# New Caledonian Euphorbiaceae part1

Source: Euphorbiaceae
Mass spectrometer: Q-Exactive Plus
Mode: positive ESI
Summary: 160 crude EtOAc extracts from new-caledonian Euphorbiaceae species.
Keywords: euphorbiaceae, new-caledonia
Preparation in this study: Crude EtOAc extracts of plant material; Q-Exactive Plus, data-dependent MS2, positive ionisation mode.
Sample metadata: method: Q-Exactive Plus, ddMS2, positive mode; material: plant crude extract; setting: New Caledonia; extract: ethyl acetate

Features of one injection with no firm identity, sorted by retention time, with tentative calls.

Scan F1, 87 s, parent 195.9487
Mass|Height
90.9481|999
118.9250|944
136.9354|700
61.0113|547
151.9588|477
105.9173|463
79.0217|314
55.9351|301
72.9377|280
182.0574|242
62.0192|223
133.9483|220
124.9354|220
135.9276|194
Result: Likely inorganic or metal-containing ion.

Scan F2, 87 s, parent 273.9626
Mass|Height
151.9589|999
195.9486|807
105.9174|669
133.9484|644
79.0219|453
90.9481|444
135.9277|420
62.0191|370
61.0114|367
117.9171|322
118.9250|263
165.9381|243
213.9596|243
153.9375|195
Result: Likely inorganic or metal-containing ion.

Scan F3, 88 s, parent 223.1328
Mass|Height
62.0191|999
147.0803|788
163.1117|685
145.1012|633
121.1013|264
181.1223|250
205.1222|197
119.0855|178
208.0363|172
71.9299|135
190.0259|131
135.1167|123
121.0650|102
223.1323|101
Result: Small ions: 163.1117 C11H15O+, 121.0650 C8H9O+, 119.0855 C9H11+.
